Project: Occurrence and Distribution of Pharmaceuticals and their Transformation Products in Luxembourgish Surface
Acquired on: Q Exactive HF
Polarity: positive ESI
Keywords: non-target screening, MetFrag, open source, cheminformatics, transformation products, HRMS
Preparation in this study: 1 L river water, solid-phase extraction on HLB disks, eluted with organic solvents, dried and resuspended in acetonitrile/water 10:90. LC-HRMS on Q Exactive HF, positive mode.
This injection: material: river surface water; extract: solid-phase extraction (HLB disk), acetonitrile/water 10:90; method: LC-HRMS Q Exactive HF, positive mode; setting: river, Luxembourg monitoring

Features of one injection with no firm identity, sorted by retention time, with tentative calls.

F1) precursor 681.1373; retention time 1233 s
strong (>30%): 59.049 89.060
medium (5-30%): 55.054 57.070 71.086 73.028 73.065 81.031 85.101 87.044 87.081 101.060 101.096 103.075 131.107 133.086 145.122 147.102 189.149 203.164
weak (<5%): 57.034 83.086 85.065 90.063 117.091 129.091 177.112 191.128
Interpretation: Fragments with one fitting formula: 133.086 C6H13O3+, 131.107 C7H15O2+, 103.075 C5H11O2+, 101.096 C6H13O+, 101.060 C5H9O2+, 89.060 C4H9O2+, 87.081 C5H11O+, 87.044 C4H7O2+, 85.101 C6H13+, 73.065 C4H9O+, 73.028 C3H5O2+, 71.086 C5H11+, 59.049 C3H7O+, 57.070 C4H9+, 55.054 C4H7+. Commonly read as 133.086 (polyethylene glycol unit), 89.060 (polyethylene glycol unit), though other structures fit. Candidate ion formulas, none certain: C22H33O24+ (score 0.48, explains 97%). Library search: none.

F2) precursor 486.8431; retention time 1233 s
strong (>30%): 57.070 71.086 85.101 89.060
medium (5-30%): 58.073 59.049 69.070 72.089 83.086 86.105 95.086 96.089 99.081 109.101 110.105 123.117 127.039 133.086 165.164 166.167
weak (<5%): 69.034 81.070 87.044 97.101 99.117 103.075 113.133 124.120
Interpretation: Fragments with one fitting formula: 165.164 C12H21+, 133.086 C6H13O3+, 123.117 C9H15+, 109.101 C8H13+, 99.081 C6H11O+, 95.086 C7H11+, 89.060 C4H9O2+, 85.101 C6H13+, 83.086 C6H11+, 71.086 C5H11+, 69.070 C5H9+, 59.049 C3H7O+, 57.070 C4H9+. Commonly read as 89.060 (polyethylene glycol unit), though other structures fit. Formula: undetermined. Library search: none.

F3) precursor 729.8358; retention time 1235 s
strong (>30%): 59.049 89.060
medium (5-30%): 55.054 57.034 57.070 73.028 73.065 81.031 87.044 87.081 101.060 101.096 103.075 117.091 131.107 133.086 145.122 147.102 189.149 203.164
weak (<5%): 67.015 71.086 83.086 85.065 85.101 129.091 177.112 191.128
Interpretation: Fragments with one fitting formula: 131.107 C7H15O2+, 117.091 C6H13O2+, 103.075 C5H11O2+, 101.096 C6H13O+, 101.060 C5H9O2+, 89.060 C4H9O2+, 87.081 C5H11O+, 87.044 C4H7O2+, 73.065 C4H9O+, 73.028 C3H5O2+, 59.049 C3H7O+, 57.070 C4H9+, 57.034 C3H5O+, 55.054 C4H7+. Commonly read as 89.060 (polyethylene glycol unit), though other structures fit. Formula: undetermined. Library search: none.

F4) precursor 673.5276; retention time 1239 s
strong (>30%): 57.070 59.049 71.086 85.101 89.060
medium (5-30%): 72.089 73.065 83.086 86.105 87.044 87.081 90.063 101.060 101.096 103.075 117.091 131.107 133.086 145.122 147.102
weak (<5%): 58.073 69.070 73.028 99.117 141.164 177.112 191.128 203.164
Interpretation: Likely formula C34H70O11 ([M+NH4]+, ion C34H74NO11+). Likely class: Organooxygen compounds. What was isolated is the M+1 isotope of that ion.

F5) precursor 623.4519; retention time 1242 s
strong (>30%): 57.070 [C4H9+] 71.086 [C5H11+] 85.101 [C6H13+] 89.060 133.086
medium (5-30%): 59.049 [C3H7O+] 73.065 [C4H9O+] 87.044 [C4H7O2+] 87.081 [C5H11O+] 101.060 [C5H9O2+] 103.075 [C5H11O2+] 117.091 [C6H13O2+] 145.122 [C8H17O2+] 147.102 [C7H15O3+] 177.112
weak (<5%): 69.070 73.028 [C3H5O2+] 83.086 85.065 90.063 97.101 99.117 [C7H15+] 101.096 107.070 129.091 [C7H13O2+] 131.070 131.107 191.128
Interpretation: Best ion formula, uncertain: C36H63O8+.

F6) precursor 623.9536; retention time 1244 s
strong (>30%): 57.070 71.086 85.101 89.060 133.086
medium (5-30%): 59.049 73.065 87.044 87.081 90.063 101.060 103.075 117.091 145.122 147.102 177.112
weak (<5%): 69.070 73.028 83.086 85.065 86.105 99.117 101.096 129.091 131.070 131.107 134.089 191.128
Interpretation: Fragments with one fitting formula: 101.060 C5H9O2+, 89.060 C4H9O2+, 87.081 C5H11O+, 87.044 C4H7O2+, 85.101 C6H13+, 73.065 C4H9O+, 71.086 C5H11+, 59.049 C3H7O+, 57.070 C4H9+. Commonly read as 89.060 (polyethylene glycol unit), though other structures fit. Formula: undetermined. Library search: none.

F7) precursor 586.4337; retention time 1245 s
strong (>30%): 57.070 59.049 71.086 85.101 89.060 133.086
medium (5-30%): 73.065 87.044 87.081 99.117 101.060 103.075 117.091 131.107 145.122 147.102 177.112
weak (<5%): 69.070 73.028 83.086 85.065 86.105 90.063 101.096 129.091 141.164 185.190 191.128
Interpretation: Fragments with one fitting formula: 131.107 C7H15O2+, 103.075 C5H11O2+, 101.060 C5H9O2+, 99.117 C7H15+, 89.060 C4H9O2+, 87.081 C5H11O+, 87.044 C4H7O2+, 85.101 C6H13+, 73.065 C4H9O+, 71.086 C5H11+, 59.049 C3H7O+, 57.070 C4H9+. Commonly read as 89.060 (polyethylene glycol unit), though other structures fit. Candidate ion formulas, none certain: C32H60NO8+ (score 0.21, explains 100%). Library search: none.

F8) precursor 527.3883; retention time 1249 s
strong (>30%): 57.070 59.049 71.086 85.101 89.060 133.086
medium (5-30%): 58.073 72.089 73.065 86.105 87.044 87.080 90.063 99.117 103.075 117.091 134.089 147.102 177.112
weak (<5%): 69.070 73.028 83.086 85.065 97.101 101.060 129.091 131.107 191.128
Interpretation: Fragments with one fitting formula: 103.075 C5H11O2+, 99.117 C7H15+, 89.060 C4H9O2+, 87.080 C5H11O+, 87.044 C4H7O2+, 85.101 C6H13+, 73.065 C4H9O+, 71.086 C5H11+, 59.049 C3H7O+, 57.070 C4H9+. Commonly read as 89.060 (polyethylene glycol unit), though other structures fit. Formula: undetermined. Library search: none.

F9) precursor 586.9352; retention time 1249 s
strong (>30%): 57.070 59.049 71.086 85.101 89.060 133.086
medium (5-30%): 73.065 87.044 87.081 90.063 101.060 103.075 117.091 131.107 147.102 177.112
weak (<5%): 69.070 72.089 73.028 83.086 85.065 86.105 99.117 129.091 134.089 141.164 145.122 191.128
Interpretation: Fragments with one fitting formula: 117.091 C6H13O2+, 103.075 C5H11O2+, 101.060 C5H9O2+, 89.060 C4H9O2+, 87.081 C5H11O+, 87.044 C4H7O2+, 85.101 C6H13+, 73.065 C4H9O+, 71.086 C5H11+, 59.049 C3H7O+, 57.070 C4H9+. Commonly read as 89.060 (polyethylene glycol unit), though other structures fit. Formula: undetermined. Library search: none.

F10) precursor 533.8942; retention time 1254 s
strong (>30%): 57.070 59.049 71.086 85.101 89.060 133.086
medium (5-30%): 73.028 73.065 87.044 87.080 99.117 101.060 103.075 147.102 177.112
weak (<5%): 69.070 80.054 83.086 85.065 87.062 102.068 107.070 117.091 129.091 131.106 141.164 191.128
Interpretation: Fragments with one fitting formula: 101.060 C5H9O2+, 99.117 C7H15+, 89.060 C4H9O2+, 87.080 C5H11O+, 87.044 C4H7O2+, 85.101 C6H13+, 73.065 C4H9O+, 73.028 C3H5O2+, 71.086 C5H11+, 59.049 C3H7O+, 57.070 C4H9+. Commonly read as 89.060 (polyethylene glycol unit), though other structures fit. Formula: undetermined. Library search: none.

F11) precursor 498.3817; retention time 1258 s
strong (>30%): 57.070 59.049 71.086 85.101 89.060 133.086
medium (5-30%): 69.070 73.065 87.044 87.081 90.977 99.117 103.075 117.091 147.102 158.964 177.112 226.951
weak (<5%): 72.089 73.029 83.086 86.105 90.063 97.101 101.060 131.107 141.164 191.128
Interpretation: Fragments with one fitting formula: 103.075 C5H11O2+, 99.117 C7H15+, 89.060 C4H9O2+, 87.081 C5H11O+, 87.044 C4H7O2+, 85.101 C6H13+, 73.065 C4H9O+, 71.086 C5H11+, 69.070 C5H9+, 59.049 C3H7O+, 57.070 C4H9+. Commonly read as 89.060 (polyethylene glycol unit), though other structures fit. Candidate ion formulas, none certain: C28H52NO6+ (score 0.15, explains 84%). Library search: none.

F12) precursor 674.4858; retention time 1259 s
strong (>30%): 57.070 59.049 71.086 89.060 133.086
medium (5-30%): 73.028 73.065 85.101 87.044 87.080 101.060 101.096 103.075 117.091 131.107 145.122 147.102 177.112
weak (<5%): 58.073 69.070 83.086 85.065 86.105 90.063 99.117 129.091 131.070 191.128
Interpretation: Fragments with one fitting formula: 147.102 C7H15O3+, 103.075 C5H11O2+, 101.096 C6H13O+, 101.060 C5H9O2+, 89.060 C4H9O2+, 87.080 C5H11O+, 87.044 C4H7O2+, 85.101 C6H13+, 73.028 C3H5O2+, 71.086 C5H11+, 59.049 C3H7O+, 57.070 C4H9+. Commonly read as 89.060 (polyethylene glycol unit), though other structures fit. Candidate ion formulas, none certain: C36H68NO10+ (score 0.33, explains 100%). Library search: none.

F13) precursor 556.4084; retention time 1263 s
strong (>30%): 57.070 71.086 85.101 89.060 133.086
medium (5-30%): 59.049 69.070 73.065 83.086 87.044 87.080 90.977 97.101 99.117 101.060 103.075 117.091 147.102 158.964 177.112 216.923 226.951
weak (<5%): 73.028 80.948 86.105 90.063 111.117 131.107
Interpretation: Fragments with one fitting formula: 147.102 C7H15O3+, 133.086 C6H13O3+, 117.091 C6H13O2+, 103.075 C5H11O2+, 101.060 C5H9O2+, 99.117 C7H15+, 97.101 C7H13+, 89.060 C4H9O2+, 87.080 C5H11O+, 87.044 C4H7O2+, 85.101 C6H13+, 83.086 C6H11+, 73.065 C4H9O+, 71.086 C5H11+, 69.070 C5H9+, 59.049 C3H7O+, 57.070 C4H9+. Commonly read as 133.086 (polyethylene glycol unit), 89.060 (polyethylene glycol unit), though other structures fit. Formula: undetermined. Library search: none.

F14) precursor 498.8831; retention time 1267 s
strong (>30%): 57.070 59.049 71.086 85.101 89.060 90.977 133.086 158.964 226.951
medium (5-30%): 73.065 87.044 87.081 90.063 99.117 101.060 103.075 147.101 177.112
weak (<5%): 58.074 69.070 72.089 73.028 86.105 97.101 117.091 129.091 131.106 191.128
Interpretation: Fragments with one fitting formula: 103.075 C5H11O2+, 101.060 C5H9O2+, 99.117 C7H15+, 89.060 C4H9O2+, 87.081 C5H11O+, 87.044 C4H7O2+, 85.101 C6H13+, 73.065 C4H9O+, 71.086 C5H11+, 59.049 C3H7O+, 57.070 C4H9+. Commonly read as 89.060 (polyethylene glycol unit), though other structures fit. Formula: undetermined. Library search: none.

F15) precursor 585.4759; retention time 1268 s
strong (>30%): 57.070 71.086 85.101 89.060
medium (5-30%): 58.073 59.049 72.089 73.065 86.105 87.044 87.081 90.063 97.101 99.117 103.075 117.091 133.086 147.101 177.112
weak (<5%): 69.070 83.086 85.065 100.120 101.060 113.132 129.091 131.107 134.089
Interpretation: Fragments with one fitting formula: 117.091 C6H13O2+, 99.117 C7H15+, 97.101 C7H13+, 89.060 C4H9O2+, 87.081 C5H11O+, 87.044 C4H7O2+, 85.101 C6H13+, 73.065 C4H9O+, 71.086 C5H11+, 59.049 C3H7O+, 57.070 C4H9+. Commonly read as 89.060 (polyethylene glycol unit), though other structures fit. Formula: undetermined. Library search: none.

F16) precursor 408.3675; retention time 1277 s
strong (>30%): 57.070 [C4H9+] 59.049 [C3H7O+] 71.086 [C5H11+] 85.101 [C6H13+] 89.060
medium (5-30%): 73.065 [C4H9O+] 87.044 [C4H7O2+] 87.080 [C5H11O+] 97.101 [C7H13+] 99.117 [C7H15+] 103.075 [C5H11O2+] 107.070 [C4H11O3+] 113.133 [C8H17+] 117.091 [C6H13O2+] 131.107 [C7H15O2+] 133.086 147.102 [C7H15O3+] 206.997
weak (<5%): 83.086 85.065 127.148 161.116 169.195 177.112 207.008 209.137 237.142 264.951
Interpretation: [M+NH4]+ of C22H46O5; a weak lead is 2-[2-[2-(2-tetradecoxyethoxy)ethoxy]ethoxy]ethanol, CCCCCCCCCCCCCCOCCOCCOCCOCCO or something close to it. Likely class: Organooxygen compounds.
Candidates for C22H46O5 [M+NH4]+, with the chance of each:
2-[2-[2-(2-tetradecoxyethoxy)ethoxy]ethoxy]ethanol, CCCCCCCCCCCCCCOCCOCCOCCOCCO, p=0.38
1-[2-[2-[2-(2-methoxyethoxy)ethoxy]ethoxy]ethoxy]tridecane, CCCCCCCCCCCCCOCCOCCOCCOCCOC, p=0.04
none of these, p=0.58

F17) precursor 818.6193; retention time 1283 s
strong (>30%): 57.070 [C4H9+] 71.086 [C5H11+] 85.101 [C6H13+] 89.060 [C4H9O2+]
medium (5-30%): 59.049 [C3H7O+] 69.070 [C5H9+] 73.065 [C4H9O+] 87.044 [C4H7O2+] 97.101 [C7H13+] 99.117 [C7H15+] 117.091 [C6H13O2+] 133.086 [C6H13O3+] 177.112 [C8H17O4+]
weak (<5%): 73.028 83.086 [C6H11+] 85.065 87.080 103.075 107.070 111.117 113.132 [C8H17+] 127.148 129.091 131.070 161.118
Interpretation: [M+NH4]+ of C41H84O14; a weak lead is CCCCCCCCCCCCCCCOCCOCCOCCOCCOCCOCCOCCOCCOCCOCCOCCOCCOCCO or something close to it. Likely class: Organooxygen compounds.
Candidates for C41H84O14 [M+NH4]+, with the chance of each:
CCCCCCCCCCCCCCCOCCOCCOCCOCCOCCOCCOCCOCCOCCOCCOCCOCCOCCO, p=0.51
none of these, p=0.49

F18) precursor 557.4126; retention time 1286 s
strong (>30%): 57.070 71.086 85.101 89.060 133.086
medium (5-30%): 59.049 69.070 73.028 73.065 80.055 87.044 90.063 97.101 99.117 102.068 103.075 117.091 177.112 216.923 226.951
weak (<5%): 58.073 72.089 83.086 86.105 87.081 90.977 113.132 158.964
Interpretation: Fragments with one fitting formula: 133.086 C6H13O3+, 117.091 C6H13O2+, 103.075 C5H11O2+, 99.117 C7H15+, 97.101 C7H13+, 89.060 C4H9O2+, 87.044 C4H7O2+, 85.101 C6H13+, 73.065 C4H9O+, 73.028 C3H5O2+, 71.086 C5H11+, 69.070 C5H9+, 59.049 C3H7O+, 57.070 C4H9+. Commonly read as 133.086 (polyethylene glycol unit), 89.060 (polyethylene glycol unit), though other structures fit. Formula: undetermined. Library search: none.

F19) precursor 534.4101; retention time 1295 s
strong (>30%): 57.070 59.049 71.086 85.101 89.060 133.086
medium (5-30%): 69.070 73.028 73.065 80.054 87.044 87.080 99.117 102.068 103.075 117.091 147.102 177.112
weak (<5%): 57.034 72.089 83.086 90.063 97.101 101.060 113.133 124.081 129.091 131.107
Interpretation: Fragments with one fitting formula: 117.091 C6H13O2+, 103.075 C5H11O2+, 99.117 C7H15+, 89.060 C4H9O2+, 87.080 C5H11O+, 87.044 C4H7O2+, 85.101 C6H13+, 73.065 C4H9O+, 73.028 C3H5O2+, 71.086 C5H11+, 69.070 C5H9+, 59.049 C3H7O+, 57.070 C4H9+. Commonly read as 89.060 (polyethylene glycol unit), though other structures fit. Formula: undetermined. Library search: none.
